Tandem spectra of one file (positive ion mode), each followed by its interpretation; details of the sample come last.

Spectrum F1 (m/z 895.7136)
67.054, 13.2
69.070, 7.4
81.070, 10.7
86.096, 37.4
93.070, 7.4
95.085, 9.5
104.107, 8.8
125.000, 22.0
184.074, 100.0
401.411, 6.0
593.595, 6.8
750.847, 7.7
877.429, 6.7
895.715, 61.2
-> Low-mass fragments fit 104.107 C5H14NO+, 95.085 C7H11+, 93.070 C7H9+, 86.096 C5H12N+, 81.070 C6H9+, 69.070 C5H9+, 67.054 C5H7+. Eluted at 4.7 min.

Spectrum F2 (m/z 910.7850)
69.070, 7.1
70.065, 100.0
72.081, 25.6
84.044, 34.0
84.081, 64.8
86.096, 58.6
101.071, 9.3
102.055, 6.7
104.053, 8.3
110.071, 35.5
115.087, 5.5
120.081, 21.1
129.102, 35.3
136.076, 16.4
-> Low-mass fragments fit 136.076 C8H10NO+, 129.102 C6H13N2O+, 120.081 C8H10N+, 115.087 C5H11N2O+, 110.071 C5H8N3+, 102.055 C4H8NO2+, 101.071 C4H9N2O+, 86.096 C5H12N+, 84.081 C5H10N+, 84.044 C4H6NO+, 72.081 C4H10N+, 70.065 C4H8N+, 69.070 C5H9+. Eluted at 6.0 min.

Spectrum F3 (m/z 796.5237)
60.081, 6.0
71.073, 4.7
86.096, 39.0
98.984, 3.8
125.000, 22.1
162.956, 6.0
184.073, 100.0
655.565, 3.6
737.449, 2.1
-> Ion formula probably C45H76NNaO7P+. Another ion of the same compound would help confirm this. Confidence 0.88. Eluted at 4.6 min.
Fragment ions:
60.081 = C3H10N+
86.096 = C5H12N+

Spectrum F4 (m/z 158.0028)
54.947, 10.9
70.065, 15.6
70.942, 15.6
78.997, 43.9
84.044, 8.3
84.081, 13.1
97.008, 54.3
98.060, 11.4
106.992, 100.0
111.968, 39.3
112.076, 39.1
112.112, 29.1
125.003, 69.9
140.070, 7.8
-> No confident match or formula. Eluted at 7.5 min.

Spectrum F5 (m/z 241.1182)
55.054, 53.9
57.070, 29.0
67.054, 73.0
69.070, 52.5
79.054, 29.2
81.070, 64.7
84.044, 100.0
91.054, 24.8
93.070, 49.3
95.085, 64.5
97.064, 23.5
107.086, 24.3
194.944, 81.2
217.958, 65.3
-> Ion formula probably C11H17N2O4+. Confidence 0.58. Eluted at 6.3 min.
Fragment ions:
55.054 = C4H7+
57.070 = C4H9+
67.054 = C5H7+
69.070 = C5H9+
79.054 = C6H7+
81.070 = C6H9+
84.044 = C4H6NO+
91.054 = C7H7+
93.070 = C7H9+
95.085 = C7H11+
97.064 = C6H9O+
107.086 = C8H11+

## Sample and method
Organism or sample type: Mus musculus
Instrument: Q Exactive
Sample metadata: health: healthy; setting: 5 cm from anus; material: large intestine tissue; treatment: uninfected control; method: reverse phase C8, positive ESI, Q Exactive Plus, ddMS2; time: 89 days post infection
Study: Mice GIMap Large-Intestine Positive
